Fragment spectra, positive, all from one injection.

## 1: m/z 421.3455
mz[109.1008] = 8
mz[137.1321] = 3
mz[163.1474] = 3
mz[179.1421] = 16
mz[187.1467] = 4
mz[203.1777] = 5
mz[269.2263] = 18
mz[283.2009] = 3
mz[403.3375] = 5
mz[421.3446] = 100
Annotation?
The ion is C30H45O+. Estimated probability 0.98. tR 15.3 min.
Peaks: 109.1008 C8H13+; 137.1321 C10H17+; 163.1474 C12H19+; 179.1421 C12H19O+; 187.1467 C14H19+; 203.1777 C15H23+; 421.3446 C30H45O+ precursor

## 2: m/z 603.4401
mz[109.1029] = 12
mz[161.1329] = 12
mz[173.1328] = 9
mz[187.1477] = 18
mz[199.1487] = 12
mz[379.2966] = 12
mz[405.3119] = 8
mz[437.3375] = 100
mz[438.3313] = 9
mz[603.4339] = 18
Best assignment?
Ion formula probably C40H59O4+. Estimated probability 0.86. tR 15.3 min.
Peaks: 187.1477 C14H19+; 379.2966 C27H39O+; 405.3119 C29H41O+ (C11H18O3 lost); 437.3375 C30H45O2+ (C10H14O2 lost); 603.4339 C40H59O4+ precursor

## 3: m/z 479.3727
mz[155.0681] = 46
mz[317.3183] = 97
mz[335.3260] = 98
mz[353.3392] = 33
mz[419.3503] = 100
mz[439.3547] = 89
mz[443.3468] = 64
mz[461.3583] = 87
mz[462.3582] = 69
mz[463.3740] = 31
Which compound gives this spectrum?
The ion is C29H51O5+. This ion alone may not settle the call. tR 15.3 min.

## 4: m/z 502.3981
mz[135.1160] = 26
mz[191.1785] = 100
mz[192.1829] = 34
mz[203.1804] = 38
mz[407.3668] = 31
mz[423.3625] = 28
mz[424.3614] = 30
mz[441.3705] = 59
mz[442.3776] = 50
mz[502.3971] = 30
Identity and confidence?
Ion formula probably C32H53O4+. The selected precursor is its M+1 isotope peak. Estimated probability 0.72. tR 15.3 min.

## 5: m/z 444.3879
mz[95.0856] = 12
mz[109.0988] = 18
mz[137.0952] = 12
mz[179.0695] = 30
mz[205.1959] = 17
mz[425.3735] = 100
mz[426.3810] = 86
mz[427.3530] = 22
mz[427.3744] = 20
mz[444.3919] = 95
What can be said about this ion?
By mass alone: 137.0952 C9H13O+, 95.0856 C7H11+. tR 15.4 min.

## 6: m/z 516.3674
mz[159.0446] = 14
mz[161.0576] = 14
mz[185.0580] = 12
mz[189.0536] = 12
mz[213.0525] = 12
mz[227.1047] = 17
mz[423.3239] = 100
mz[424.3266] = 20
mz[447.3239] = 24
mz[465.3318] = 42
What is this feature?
Ion formula probably C31H50NO5+. Estimated probability 0.64. tR 15.4 min.
Peaks: 185.0580 C12H9O2+; 189.0536 C11H9O3+; 213.0525 C13H9O3+; 227.1047 C15H15O2+; 423.3239 C29H43O2+ (C2H7NO3 lost)

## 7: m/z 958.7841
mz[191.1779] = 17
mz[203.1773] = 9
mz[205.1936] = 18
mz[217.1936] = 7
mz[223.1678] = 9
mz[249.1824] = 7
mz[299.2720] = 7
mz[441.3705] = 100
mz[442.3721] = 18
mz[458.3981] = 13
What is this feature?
Likely formula C31H50O3 ([2M+NH4]+, ion C62H104NO6+). This ion alone may not settle the call. Estimated probability 0.81. tR 15.4 min.
Peaks: 191.1779 C14H23+; 205.1936 C15H25+; 217.1936 C16H25+; 223.1678 C14H23O2+; 249.1824 C16H25O2+; 299.2720 C22H35+; 441.3705 C30H49O2+; 458.3981 C30H52NO2+

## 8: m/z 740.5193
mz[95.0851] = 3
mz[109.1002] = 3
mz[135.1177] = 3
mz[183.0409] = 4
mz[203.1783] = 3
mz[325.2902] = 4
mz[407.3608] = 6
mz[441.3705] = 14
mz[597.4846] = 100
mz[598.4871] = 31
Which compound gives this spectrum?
Likely formula C41H71O8P ([M+NH4]+, ion C41H75NO8P+). Likely class: Glycerophospholipids. Estimated probability 0.83. tR 15.4 min.
Peaks: 183.0409 C5H12O5P+; 407.3608 C23H52O3P+; 441.3705 C30H49O2+
Ranked candidates for C41H71O8P [M+NH4]+: CCC=CCC=CCC=CCCCCCCCC(=O)OC(COC(=O)CCCCCCCC=CCC=CCCCCC)COP(=O)(O)OCC (46%); CCC=CCC=CCC=CCCCCCCCCCC(=O)OC(COC(=O)CCCCCCCC=CCC=CCCC)COP(=O)(O)OCC (5%); something else (49%)

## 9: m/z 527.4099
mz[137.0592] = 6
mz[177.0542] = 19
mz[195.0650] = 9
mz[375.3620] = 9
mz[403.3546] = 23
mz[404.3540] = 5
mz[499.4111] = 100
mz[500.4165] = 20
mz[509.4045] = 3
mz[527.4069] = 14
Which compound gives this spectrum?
Candidate ion formulas, none certain: C34H55O4+ (59% of fragment height). If C34H55O4+: peaks explained: 499.4111 C33H55O3+, 403.3546 C27H47O2+, 195.0650 C10H11O4+, 177.0542 C10H9O3+, 137.0592 C8H9O2+. tR 15.4 min.

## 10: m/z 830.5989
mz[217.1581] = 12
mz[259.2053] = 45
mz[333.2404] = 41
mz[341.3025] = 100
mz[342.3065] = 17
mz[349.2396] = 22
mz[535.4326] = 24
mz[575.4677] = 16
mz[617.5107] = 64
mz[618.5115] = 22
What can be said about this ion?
Not annotated. tR 15.4 min.

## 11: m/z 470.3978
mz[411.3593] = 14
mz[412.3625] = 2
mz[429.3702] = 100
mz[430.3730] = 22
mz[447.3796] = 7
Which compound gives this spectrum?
Ion formula probably C31H52NO2+. This ion alone may not settle the call. Estimated probability 0.77. tR 15.5 min.
Peaks: 411.3593 C29H47O+ (C2H5NO lost); 429.3702 C29H49O2+ (C2H3N lost)

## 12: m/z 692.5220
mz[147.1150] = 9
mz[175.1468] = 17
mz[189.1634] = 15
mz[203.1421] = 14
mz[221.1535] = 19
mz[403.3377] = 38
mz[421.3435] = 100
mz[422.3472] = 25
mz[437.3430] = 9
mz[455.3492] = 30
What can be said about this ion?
Not annotated. tR 15.5 min.

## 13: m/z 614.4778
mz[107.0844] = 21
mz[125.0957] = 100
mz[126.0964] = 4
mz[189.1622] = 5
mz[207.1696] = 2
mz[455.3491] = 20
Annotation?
Ion formula probably C38H64NO5+. Estimated probability 0.52. tR 15.5 min.
Peaks: 107.0844 C8H11+; 125.0957 C8H13O+; 189.1622 C14H21+; 455.3491 C30H47O3+ (C8H17NO2 lost)

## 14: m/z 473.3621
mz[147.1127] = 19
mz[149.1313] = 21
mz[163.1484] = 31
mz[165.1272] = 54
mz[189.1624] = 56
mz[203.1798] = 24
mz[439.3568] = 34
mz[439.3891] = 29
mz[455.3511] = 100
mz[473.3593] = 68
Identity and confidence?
The ion is C30H49O4+. tR 15.5 min.

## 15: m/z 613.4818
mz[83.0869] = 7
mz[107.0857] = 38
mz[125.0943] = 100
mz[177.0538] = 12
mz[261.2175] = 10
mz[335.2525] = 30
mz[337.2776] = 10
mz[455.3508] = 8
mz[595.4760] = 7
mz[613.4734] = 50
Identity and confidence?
By mass alone: 107.0857 C8H11+. tR 15.6 min.

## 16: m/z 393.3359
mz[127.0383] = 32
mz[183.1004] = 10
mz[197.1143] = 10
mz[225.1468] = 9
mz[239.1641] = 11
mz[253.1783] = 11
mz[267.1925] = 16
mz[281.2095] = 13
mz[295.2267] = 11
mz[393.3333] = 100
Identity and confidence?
Likely formula C25H44O3 ([M+H]+, ion C25H45O3+). This scan alone may not settle the call. Estimated probability 0.71. tR 15.6 min.
Peaks: 127.0383 C6H7O3+; 183.1004 C10H15O3+; 225.1468 C13H21O3+ (C12H24 lost); 253.1783 C15H25O3+ (C10H20 lost); 281.2095 C17H29O3+ (C8H16 lost); 393.3333 C25H45O3+ precursor

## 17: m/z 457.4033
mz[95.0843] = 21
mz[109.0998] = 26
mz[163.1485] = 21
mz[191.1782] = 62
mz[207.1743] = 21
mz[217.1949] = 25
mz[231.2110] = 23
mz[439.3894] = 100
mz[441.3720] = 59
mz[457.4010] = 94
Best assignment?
Likely formula C31H52O2 ([M+H]+, ion C31H53O2+). Likely class: Prenol lipids. Estimated probability 0.80. tR 15.6 min.
Peaks: 95.0843 C7H11+; 109.0998 C8H13+; 191.1782 C14H23+; 217.1949 C16H25+; 439.3894 C31H51O+ (H2O lost); 441.3720 C30H49O2+ (CH4 lost); 457.4010 C31H53O2+ precursor

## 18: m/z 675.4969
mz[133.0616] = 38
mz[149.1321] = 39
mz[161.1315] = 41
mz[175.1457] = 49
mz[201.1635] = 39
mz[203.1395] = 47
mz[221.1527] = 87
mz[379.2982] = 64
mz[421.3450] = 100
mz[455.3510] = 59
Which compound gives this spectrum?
Ion formula probably C44H67O5+. Estimated probability 0.63. tR 15.6 min.
Peaks: 149.1321 C11H17+; 201.1635 C15H21+; 221.1527 C14H21O2+; 379.2982 C27H39O+; 421.3450 C30H45O+; 455.3510 C30H47O3+

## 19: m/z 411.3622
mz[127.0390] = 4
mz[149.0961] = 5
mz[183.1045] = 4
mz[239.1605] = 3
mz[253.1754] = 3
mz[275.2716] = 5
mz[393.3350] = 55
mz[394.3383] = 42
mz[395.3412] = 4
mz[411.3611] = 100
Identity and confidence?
Ion formula probably C29H47O+. This scan alone may not settle the call. tR 15.6 min.

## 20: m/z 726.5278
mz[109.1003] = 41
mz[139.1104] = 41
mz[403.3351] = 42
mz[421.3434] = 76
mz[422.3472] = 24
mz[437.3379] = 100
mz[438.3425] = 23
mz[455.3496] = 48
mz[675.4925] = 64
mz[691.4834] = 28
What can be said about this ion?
Ion formula probably C44H72NO7+. Estimated probability 0.72. tR 15.7 min.
Peaks: 109.1003 C8H13+; 139.1104 C9H15O+; 403.3351 C30H43+; 421.3434 C30H45O+; 437.3379 C30H45O2+; 455.3496 C30H47O3+

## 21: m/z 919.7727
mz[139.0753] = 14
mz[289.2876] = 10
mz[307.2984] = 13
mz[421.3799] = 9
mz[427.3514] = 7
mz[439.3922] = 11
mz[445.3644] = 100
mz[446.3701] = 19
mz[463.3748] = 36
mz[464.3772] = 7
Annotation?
Ion formula probably C60H103O6+. tR 15.7 min.
Peaks: 139.0753 C8H11O2+; 289.2876 C21H37+; 307.2984 C21H39O+; 421.3799 C31H49+; 439.3922 C31H51O+; 445.3644 C29H49O3+; 463.3748 C29H51O4+

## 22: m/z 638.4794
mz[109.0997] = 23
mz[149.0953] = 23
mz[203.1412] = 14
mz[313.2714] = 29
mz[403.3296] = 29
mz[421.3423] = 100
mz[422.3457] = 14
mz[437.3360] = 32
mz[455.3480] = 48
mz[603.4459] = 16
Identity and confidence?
By mass alone: 149.0953 C10H13O+. tR 15.7 min.

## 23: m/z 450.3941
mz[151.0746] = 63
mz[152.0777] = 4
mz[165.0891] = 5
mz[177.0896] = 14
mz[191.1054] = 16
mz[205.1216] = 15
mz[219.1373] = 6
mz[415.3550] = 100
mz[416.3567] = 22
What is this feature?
Likely formula C28H48O3 ([M+NH4]+, ion C28H52NO3+). Likely class: Prenol lipids. Estimated probability 0.88. tR 15.7 min.
Peaks: 151.0746 C9H11O2+; 165.0891 C10H13O2+; 177.0896 C11H13O2+; 191.1054 C12H15O2+; 205.1216 C13H17O2+; 219.1373 C14H19O2+; 415.3550 C28H47O2+ (H2O + NH3 lost)

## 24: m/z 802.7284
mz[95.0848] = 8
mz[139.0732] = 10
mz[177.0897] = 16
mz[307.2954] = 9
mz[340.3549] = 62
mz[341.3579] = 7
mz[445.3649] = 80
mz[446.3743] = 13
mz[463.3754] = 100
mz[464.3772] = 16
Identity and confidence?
By mass alone: 95.0848 C7H11+. tR 15.7 min.

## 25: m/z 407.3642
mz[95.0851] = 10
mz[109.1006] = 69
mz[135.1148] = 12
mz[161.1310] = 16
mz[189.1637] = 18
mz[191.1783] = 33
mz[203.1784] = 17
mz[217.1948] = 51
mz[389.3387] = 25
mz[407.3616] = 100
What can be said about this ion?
By mass alone: 109.1006 C8H13+, 95.0851 C7H11+. Candidate ion formulas, none certain: C25H47N2O2+ (67% of fragment height). tR 15.8 min.

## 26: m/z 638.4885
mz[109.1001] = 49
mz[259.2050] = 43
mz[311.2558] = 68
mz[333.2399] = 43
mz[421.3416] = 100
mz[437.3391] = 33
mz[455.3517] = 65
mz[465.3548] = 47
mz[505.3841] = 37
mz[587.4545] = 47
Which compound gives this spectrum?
By mass alone: 109.1001 C8H13+. tR 15.8 min.

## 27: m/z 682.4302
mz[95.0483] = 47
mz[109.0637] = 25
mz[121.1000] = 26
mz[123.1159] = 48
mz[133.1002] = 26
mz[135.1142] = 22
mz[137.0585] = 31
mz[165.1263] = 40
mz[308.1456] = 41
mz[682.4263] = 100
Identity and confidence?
By mass alone: 123.1159 C9H15+. tR 15.8 min.

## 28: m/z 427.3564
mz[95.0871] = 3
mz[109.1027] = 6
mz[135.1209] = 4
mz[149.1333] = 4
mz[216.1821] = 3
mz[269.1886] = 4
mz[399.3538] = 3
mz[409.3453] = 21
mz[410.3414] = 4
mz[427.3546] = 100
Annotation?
The ion is C29H47O2+. tR 15.8 min.

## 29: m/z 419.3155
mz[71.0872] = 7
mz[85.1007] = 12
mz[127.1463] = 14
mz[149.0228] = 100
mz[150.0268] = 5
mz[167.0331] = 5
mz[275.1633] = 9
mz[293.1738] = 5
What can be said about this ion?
Tentatively Diisononyl phthalate, CC(C)CCCCCCOC(=O)c1ccccc1C(=O)OCCCCCCC(C)C or a related isomer (C26H42O4, [M+H]+). Estimated probability 0.56. tR 15.8 min.
Peaks: 85.1007 C6H13+; 149.0228 C8H5O3+; 167.0331 C8H7O4+; 275.1633 C17H23O3+ (C9H20O lost); 293.1738 C17H25O4+ (C9H18 lost)
Ranked candidates for C26H42O4 [M+H]+: Diisononyl phthalate, CC(C)CCCCCCOC(=O)c1ccccc1C(=O)OCCCCCCC(C)C (56%); Bis(3,5,5-trimethylhexyl) phthalate, CC(CCOC(=O)c1ccccc1C(=O)OCCC(C)CC(C)(C)C)CC(C)(C)C (8%); something else (36%)

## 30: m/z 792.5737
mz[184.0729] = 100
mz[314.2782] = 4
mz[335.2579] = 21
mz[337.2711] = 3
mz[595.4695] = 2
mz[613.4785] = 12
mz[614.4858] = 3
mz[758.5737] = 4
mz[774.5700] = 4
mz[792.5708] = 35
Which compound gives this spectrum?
Likely the lipid PC 34:1;O2 (C42H82NO10P, [M+H]+). This scan alone may not settle the call. Estimated probability 0.73. tR 15.8 min.
Peaks: 184.0729 C5H15NO4P+; 792.5708 C42H83NO10P+ precursor

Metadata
Organism or sample type: Euphorbia amygdaloides
Acquired on: Maxis II q-TOF
Preparation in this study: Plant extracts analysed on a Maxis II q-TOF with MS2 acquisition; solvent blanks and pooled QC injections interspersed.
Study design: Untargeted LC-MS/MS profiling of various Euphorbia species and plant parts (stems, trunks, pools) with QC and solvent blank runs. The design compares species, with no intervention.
Title: Various plant parts
